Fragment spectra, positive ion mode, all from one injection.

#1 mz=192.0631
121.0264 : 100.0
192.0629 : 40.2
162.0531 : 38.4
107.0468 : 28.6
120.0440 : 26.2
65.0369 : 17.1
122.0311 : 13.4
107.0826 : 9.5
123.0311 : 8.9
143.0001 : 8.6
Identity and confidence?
Losses from the precursor: CH2O to 162.0531. Likely formula C10H9NO3 ([M+H]+, ion C10H10NO3+). This scan alone may not settle the call. It comes off at 0.6 min.

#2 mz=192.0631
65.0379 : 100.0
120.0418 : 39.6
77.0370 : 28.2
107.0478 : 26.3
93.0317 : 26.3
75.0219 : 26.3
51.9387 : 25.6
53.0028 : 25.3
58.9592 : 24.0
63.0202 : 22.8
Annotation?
Tentative composition C10H10NO3+. This scan alone may not settle the call. It comes off at 0.6 min.

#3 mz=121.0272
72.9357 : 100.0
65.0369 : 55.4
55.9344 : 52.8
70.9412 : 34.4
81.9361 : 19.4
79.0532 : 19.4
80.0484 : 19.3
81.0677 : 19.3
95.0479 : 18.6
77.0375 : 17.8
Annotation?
Losses from the precursor: CO2 to 77.0375. Tentative composition C7H5O2+. This scan alone may not settle the call. Much of the strong signal is not assigned to this ion. It comes off at 0.6 min.

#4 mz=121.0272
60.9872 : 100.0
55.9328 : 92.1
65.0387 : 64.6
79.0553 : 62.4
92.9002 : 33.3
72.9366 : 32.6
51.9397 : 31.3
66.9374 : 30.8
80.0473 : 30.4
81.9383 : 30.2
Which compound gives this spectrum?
Tentative composition C7H5O2+. This scan alone may not settle the call. Much of the strong signal is not assigned to this ion. It comes off at 0.7 min.

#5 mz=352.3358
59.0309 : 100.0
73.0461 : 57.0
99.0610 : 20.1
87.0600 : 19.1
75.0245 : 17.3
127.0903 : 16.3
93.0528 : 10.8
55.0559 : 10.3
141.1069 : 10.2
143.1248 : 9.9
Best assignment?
Fragments with one fitting formula: 93.0528 C3H9O3+. No confident formula. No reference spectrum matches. It comes off at 0.7 min.

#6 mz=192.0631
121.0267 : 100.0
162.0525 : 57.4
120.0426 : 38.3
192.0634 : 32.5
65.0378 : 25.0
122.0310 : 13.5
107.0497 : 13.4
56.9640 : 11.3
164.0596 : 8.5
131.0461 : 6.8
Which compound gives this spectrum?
Losses from the precursor: CH2O to 162.0525. Tentative composition C10H10NO3+. It comes off at 0.7 min.

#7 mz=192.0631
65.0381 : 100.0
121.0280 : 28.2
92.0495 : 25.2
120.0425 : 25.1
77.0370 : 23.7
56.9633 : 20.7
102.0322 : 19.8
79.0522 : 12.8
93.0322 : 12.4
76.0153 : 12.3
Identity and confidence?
Likely formula C10H9NO3 ([M+H]+, ion C10H10NO3+). This scan alone may not settle the call. It comes off at 0.7 min.

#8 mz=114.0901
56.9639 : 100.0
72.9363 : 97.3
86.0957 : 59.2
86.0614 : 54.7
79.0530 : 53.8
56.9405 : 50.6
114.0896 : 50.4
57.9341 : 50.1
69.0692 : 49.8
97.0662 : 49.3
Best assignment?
Losses from the precursor: CO to 86.0957, H2O + NH3 to 79.0530, CH3NO to 69.0692. Likely formula C6H11NO ([M+H]+, ion C6H12NO+). Much of the strong signal is not assigned to this ion. It comes off at 0.7 min.

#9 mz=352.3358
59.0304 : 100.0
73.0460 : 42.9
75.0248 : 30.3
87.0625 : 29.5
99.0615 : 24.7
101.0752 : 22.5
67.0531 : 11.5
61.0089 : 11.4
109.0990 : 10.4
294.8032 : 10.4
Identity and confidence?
Fragments with one fitting formula: 67.0531 C5H7+. No confident formula. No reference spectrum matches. It comes off at 0.8 min.

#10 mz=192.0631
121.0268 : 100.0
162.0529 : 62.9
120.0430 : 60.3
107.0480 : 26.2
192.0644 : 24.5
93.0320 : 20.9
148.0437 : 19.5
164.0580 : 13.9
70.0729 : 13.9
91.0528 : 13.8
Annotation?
Losses from the precursor: CH2O to 162.0529. Likely formula C10H9NO3 ([M+H]+, ion C10H10NO3+). This scan alone may not settle the call. It comes off at 0.8 min.

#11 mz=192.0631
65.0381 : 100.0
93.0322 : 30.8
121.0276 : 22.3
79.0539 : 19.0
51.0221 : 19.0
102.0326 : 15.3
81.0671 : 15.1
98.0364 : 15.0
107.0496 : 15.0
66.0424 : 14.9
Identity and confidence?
Likely formula C10H9NO3 ([M+H]+, ion C10H10NO3+). This scan alone may not settle the call. It comes off at 0.8 min.

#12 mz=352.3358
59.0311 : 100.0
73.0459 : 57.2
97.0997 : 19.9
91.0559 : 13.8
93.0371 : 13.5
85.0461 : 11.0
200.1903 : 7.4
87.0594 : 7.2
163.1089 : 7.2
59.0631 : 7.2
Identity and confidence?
Fragments with one fitting formula: 97.0997 C7H13+. No confident formula. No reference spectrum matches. It comes off at 0.9 min.

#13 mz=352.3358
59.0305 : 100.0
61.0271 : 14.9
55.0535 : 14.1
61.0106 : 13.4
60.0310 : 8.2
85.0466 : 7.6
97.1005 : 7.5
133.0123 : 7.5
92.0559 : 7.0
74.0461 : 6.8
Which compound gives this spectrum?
Fragments with one fitting formula: 97.1005 C7H13+, 61.0271 C2H5O2+, 55.0535 C4H7+. No confident formula. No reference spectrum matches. It comes off at 0.9 min.

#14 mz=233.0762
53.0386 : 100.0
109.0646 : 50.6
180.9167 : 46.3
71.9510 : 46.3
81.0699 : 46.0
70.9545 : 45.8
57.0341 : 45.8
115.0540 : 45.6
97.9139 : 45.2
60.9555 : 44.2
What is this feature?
Likely formula C11H14O4 ([M+Na]+, ion C11H14NaO4+). It comes off at 0.9 min.

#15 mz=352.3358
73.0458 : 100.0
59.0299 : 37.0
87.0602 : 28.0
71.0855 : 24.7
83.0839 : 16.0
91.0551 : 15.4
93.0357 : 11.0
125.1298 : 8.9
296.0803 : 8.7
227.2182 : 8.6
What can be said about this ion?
Fragments with one fitting formula: 83.0839 C6H11+, 71.0855 C5H11+. No confident formula. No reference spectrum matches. It comes off at 1.0 min.

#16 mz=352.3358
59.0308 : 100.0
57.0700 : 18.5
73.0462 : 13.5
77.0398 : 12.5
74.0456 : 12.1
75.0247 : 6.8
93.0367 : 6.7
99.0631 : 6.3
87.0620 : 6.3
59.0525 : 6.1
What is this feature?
Fragments with one fitting formula: 57.0700 C4H9+. No confident formula. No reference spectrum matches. It comes off at 1.0 min.

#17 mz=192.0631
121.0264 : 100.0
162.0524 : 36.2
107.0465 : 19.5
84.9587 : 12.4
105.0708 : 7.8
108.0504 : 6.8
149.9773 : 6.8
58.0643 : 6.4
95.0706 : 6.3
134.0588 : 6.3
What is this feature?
Losses from the precursor: CH2O to 162.0524. The ion is C10H10NO3+. This scan alone may not settle the call. It comes off at 1.0 min.

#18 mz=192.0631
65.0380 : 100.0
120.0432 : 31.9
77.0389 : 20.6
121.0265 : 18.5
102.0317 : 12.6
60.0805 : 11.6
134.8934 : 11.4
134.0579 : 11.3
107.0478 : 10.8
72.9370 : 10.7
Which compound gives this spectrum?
Likely formula C10H9NO3 ([M+H]+, ion C10H10NO3+). This scan alone may not settle the call. It comes off at 1.0 min.

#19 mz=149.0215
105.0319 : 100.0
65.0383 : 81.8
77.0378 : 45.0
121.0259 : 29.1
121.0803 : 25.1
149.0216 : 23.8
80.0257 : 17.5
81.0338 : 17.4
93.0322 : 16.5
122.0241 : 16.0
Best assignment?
Losses from the precursor: CO to 121.0259, CO2 to 105.0319. Tentative composition C8H5O3+. It comes off at 1.0 min.

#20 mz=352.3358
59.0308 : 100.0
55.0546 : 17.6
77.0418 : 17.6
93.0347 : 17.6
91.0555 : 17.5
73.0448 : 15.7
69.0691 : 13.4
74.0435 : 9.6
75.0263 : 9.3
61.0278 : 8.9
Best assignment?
Fragments with one fitting formula: 69.0691 C5H9+, 61.0278 C2H5O2+, 55.0546 C4H7+. No confident formula. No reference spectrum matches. It comes off at 1.1 min.

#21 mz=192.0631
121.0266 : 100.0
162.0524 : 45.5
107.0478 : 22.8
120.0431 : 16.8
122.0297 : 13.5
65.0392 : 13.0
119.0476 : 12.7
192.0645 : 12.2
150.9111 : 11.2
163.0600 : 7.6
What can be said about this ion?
Losses from the precursor: CH2O to 162.0524. Tentative composition C10H10NO3+. It comes off at 1.1 min.

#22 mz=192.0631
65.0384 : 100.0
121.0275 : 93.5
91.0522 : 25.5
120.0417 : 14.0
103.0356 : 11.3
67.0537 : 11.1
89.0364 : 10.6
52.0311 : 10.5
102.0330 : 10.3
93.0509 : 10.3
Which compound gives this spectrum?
Tentative composition C10H10NO3+. This scan alone may not settle the call. It comes off at 1.1 min.

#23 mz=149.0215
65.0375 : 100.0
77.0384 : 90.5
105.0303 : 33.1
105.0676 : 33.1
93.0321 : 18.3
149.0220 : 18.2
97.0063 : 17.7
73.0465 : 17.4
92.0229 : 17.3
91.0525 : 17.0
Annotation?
Tentative composition C8H5O3+. It comes off at 1.1 min.

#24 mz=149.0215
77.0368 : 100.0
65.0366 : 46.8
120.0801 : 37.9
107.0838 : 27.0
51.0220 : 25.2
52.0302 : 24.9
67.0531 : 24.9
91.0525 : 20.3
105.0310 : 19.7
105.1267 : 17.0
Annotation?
Losses from the precursor: CO2 to 105.0310. Fragments with one fitting formula: 51.0220 C4H3+. No confident formula. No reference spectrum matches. It comes off at 1.1 min.

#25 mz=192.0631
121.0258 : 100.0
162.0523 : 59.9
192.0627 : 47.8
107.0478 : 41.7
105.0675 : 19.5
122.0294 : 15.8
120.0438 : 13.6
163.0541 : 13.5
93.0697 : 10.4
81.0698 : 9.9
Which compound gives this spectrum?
Losses from the precursor: CH2O to 162.0523. Tentative composition C10H10NO3+. It comes off at 1.2 min.

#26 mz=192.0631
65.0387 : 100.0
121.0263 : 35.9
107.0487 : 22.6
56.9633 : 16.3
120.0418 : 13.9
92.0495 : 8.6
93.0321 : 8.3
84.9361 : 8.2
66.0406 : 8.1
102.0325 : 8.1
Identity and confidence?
Tentative composition C10H10NO3+. This scan alone may not settle the call. It comes off at 1.2 min.

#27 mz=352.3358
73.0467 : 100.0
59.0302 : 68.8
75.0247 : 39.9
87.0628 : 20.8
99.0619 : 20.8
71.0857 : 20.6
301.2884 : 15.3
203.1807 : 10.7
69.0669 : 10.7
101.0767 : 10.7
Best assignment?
Fragments with one fitting formula: 71.0857 C5H11+. No confident formula. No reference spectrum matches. It comes off at 1.2 min.

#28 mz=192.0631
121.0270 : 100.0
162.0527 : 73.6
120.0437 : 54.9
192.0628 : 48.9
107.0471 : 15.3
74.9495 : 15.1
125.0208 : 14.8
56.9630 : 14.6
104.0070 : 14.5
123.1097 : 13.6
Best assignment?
Losses from the precursor: CH2O to 162.0527. Tentative composition C10H10NO3+. It comes off at 1.2 min.

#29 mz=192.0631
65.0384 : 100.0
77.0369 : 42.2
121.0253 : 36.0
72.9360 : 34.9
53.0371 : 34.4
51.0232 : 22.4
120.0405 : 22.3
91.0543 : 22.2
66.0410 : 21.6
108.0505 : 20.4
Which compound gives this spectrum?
Tentative composition C10H10NO3+. This scan alone may not settle the call. It comes off at 1.2 min.

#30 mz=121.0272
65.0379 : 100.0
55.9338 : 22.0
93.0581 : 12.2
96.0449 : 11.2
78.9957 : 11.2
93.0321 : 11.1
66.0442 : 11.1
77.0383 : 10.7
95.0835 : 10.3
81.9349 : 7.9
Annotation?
Losses from the precursor: CO to 93.0321, CO2 to 77.0383. Likely formula C7H4O2 ([M+H]+, ion C7H5O2+). It comes off at 1.3 min.

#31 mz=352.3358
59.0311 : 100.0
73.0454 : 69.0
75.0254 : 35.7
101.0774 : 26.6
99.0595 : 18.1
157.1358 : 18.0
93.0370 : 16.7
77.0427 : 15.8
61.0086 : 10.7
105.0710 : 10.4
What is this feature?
No confident formula. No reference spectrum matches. It comes off at 1.3 min.

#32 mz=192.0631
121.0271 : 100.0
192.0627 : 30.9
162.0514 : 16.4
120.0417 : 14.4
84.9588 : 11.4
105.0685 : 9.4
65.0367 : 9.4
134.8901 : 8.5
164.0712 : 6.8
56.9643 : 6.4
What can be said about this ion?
Tentative composition C10H10NO3+. This scan alone may not settle the call. It comes off at 1.3 min.

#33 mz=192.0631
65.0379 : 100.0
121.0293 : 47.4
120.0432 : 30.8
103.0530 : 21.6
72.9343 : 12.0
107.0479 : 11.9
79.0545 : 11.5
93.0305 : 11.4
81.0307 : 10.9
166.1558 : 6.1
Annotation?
Tentative composition C10H10NO3+. It comes off at 1.3 min.

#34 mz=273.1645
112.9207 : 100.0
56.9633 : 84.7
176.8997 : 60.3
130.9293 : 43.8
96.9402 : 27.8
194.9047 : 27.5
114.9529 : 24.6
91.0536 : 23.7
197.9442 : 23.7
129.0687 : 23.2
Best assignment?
Fragments with one fitting formula: 129.0687 C10H9+, 91.0536 C7H7+. No confident formula. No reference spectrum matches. It comes off at 1.4 min.

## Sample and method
Instrument: 6520 Quadrupole Time-of-Flight LC/MS
Run details: run type: blank
Dataset: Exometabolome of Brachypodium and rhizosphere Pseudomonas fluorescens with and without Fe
